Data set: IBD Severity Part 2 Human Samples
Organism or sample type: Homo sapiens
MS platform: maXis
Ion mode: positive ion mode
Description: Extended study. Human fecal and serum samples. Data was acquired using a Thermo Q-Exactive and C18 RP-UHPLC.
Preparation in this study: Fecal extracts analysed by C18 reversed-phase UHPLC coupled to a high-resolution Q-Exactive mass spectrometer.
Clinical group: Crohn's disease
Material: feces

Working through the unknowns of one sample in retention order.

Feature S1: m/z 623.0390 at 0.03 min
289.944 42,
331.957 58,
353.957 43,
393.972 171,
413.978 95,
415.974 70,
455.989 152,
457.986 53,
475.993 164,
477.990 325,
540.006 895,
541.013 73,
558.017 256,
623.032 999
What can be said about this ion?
Reads as inorganic or metal-containing ion. This scan alone may not settle the call. (p = 0.74)

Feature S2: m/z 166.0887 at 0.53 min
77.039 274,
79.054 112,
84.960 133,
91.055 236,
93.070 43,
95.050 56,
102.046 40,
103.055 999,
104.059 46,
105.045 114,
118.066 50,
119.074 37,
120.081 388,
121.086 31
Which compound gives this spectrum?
Neutral losses: CH2O2 to 120.081, C2H5NO2 to 91.055. Tentatively Phenylalanine, NC(Cc1ccccc1)C(=O)O or a related isomer (C9H11NO2, [M+H]+). (p = 0.53).
Chance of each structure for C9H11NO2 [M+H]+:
  Phenylalanine, NC(Cc1ccccc1)C(=O)O 36%
  something else 64%

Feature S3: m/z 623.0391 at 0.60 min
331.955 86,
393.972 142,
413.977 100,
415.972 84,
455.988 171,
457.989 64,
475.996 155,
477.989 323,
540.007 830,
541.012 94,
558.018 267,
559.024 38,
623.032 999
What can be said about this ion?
Reads as inorganic or metal-containing ion. This scan alone may not settle the call. (p = 0.74)

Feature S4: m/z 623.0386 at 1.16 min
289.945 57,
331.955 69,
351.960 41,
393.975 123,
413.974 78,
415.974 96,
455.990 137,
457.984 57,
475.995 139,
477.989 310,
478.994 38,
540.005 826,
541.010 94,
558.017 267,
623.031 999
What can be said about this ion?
Reads as inorganic or metal-containing ion. This scan alone may not settle the call. (p = 0.77)

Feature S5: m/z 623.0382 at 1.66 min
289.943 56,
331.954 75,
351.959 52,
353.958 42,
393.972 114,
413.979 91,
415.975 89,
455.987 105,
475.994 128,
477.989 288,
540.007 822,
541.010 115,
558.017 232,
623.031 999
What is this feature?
Reads as inorganic or metal-containing ion. This scan alone may not settle the call. (p = 0.77)

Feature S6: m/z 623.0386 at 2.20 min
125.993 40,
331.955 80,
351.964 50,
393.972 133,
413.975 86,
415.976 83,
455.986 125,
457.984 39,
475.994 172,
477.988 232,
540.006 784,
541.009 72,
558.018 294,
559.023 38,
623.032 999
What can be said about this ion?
Reads as inorganic or metal-containing ion. This scan alone may not settle the call. (p = 0.76)

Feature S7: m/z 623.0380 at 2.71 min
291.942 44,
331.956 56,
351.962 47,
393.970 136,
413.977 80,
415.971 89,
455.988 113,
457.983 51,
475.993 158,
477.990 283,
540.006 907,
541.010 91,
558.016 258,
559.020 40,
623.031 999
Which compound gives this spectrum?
Reads as inorganic or metal-containing ion. This scan alone may not settle the call. (p = 0.76)

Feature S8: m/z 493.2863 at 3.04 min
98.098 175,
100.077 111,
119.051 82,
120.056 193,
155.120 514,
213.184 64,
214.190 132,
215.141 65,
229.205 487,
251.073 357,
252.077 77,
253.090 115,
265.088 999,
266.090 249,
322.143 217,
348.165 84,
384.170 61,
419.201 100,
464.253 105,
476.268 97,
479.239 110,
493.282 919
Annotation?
Tentatively O=C1C2c3cc(ccc3OC2c2ccc(O)cc2)C2CC(O)=NCCCN1CCCCNCCCN2 or a related isomer (C28H36N4O4, [M+H]+). This scan alone may not settle the call. (p = 0.51).
Chance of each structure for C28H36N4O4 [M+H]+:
  O=C1C2c3cc(ccc3OC2c2ccc(O)cc2)C2CC(O)=NCCCN1CCCCNCCCN2 31%
  O=C1CC2NCCCNCCCCN(CCCN1)C(=O)C=Cc1ccc(O)c(c1)Oc1ccc2cc1 11%
  O=C1CC2NCCCNCCCCN(CCCN1)C(=O)C1c3c(cccc32)OC1c1ccc(O)cc1 10%
  O=C1CC2NCCCCNCCCN(CCCN1)C(=O)C1c3cc2ccc3OC1c1ccc(O)cc1 5%
  something else 43%

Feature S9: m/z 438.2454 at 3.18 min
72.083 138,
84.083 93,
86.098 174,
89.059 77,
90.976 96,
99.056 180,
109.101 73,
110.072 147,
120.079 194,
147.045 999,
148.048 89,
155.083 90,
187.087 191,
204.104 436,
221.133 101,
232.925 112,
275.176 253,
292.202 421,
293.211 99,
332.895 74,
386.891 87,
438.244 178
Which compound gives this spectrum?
Tentative composition C25H32N3O4+. This scan alone may not settle the call. (p = 0.61).
Chance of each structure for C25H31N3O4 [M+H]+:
  Lunarine, O=C1CCC23C=CC(=O)NCCCCNCCCNC(=O)C=Cc4ccc(c2c4)OC3C1 45%
  O=C1CCC23C=CC(=O)NCCCNCCCCNC(=O)C=Cc4ccc(c2c4)OC3C1 6%
  something else 49%

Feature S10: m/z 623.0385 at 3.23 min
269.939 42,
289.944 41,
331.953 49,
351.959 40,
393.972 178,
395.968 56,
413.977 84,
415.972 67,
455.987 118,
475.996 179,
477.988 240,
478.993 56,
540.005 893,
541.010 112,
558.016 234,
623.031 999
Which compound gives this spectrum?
Reads as inorganic or metal-containing ion. This scan alone may not settle the call. (p = 0.76)

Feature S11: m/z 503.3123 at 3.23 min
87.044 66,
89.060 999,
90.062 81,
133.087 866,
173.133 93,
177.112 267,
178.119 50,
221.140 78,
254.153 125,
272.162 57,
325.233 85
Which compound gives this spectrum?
[M+H]+ of C22H46O12, probably undecaethylene glycol, OCCOCCOCCOCCOCCOCCOCCOCCOCCOCCOCCO. Likely class: Organooxygen compounds. This scan alone may not settle the call. (p = 0.82).
Chance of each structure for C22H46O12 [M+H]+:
  undecaethylene glycol, OCCOCCOCCOCCOCCOCCOCCOCCOCCOCCOCCO 82%
  something else 18%

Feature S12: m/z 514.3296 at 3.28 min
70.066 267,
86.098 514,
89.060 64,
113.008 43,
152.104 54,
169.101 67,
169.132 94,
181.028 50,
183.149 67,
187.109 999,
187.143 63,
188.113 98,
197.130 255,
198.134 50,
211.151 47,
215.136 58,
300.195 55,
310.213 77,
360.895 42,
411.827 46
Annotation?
Tentative composition C24H44N5O7+. (p = 0.67)

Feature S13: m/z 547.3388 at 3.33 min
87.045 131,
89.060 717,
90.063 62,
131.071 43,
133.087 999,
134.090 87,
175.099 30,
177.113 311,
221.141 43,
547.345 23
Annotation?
Fragments: 89.060 C4H9O2+, 87.045 C4H7O2+. [M+H]+ of C24H50O13, probably dodecaethylene glycol, OCCOCCOCCOCCOCCOCCOCCOCCOCCOCCOCCOCCO. Likely class: Organooxygen compounds. (p = 0.83).
Chance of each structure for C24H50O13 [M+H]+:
  dodecaethylene glycol, OCCOCCOCCOCCOCCOCCOCCOCCOCCOCCOCCOCCO 83%
  something else 17%

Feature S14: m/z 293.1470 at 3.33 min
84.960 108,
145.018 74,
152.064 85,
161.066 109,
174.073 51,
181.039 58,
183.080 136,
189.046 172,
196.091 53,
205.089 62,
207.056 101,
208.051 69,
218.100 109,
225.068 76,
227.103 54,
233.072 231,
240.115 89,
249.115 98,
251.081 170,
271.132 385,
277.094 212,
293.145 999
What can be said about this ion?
Reads as calcium adduct ion (CaC15H25O3+). (p = 0.55)

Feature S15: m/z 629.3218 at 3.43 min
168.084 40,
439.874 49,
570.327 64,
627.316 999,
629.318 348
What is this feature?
Tentative composition C26H54KO14+. Another ion of the same compound would help confirm this. Some main peaks are unassigned, so the spectrum may be mixed.

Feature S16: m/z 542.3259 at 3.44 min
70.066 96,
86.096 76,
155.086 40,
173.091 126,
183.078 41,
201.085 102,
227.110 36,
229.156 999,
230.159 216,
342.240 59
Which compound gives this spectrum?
Tentative composition C25H44N5O8+. This scan alone may not settle the call. (p = 0.69)

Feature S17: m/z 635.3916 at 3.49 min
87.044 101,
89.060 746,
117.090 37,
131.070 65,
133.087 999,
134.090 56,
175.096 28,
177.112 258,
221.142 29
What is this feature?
[M+H]+ of C28H58O15, probably HO-PEG14-OH, OCCOCCOCCOCCOCCOCCOCCOCCOCCOCCOCCOCCOCCOCCO. Likely class: Organooxygen compounds. (p = 0.82).
Chance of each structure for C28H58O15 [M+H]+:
  HO-PEG14-OH, OCCOCCOCCOCCOCCOCCOCCOCCOCCOCCOCCOCCOCCOCCO 82%
  something else 18%

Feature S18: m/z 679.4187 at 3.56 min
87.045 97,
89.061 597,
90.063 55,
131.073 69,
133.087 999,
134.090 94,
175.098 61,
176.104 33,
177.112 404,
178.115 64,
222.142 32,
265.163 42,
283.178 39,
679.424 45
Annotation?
Tentatively HO-PEG15-OH, OCCOCCOCCOCCOCCOCCOCCOCCOCCOCCOCCOCCOCCOCCOCCO (C30H62O16, [M+H]+). Likely class: Organooxygen compounds. This scan alone may not settle the call. (p = 0.60).
Chance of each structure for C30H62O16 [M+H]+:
  HO-PEG15-OH, OCCOCCOCCOCCOCCOCCOCCOCCOCCOCCOCCOCCOCCOCCOCCO 60%
  something else 40%

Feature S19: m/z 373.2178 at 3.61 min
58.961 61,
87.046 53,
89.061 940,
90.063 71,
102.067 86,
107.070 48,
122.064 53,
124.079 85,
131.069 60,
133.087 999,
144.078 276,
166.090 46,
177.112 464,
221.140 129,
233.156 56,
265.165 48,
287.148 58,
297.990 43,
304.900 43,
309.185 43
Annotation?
Reads as magnesium adduct ion (MgC17H35NO4S+). (p = 0.54)

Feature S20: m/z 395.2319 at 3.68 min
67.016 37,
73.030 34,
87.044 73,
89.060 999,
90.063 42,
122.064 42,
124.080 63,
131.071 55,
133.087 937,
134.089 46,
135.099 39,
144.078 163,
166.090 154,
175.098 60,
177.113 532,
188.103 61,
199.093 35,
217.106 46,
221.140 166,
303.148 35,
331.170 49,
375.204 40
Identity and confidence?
Reads as magnesium adduct ion (MgC18H33N3O5+). (p = 0.52)

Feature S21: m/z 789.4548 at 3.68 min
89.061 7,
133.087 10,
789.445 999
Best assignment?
Tentative composition C34H70NaO18+. This scan alone may not settle the call.

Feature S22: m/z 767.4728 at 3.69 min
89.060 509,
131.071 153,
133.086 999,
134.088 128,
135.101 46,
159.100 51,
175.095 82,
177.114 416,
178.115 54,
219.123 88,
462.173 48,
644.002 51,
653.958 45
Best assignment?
Tentative composition C34H71O18+. This scan alone may not settle the call. (p = 0.57).
Chance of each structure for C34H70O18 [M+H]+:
  HO-PEG17-OH, OCCOCCOCCOCCOCCOCCOCCOCCOCCOCCOCCOCCOCCOCCOCCOCCOCCO 30%
  something else 70%
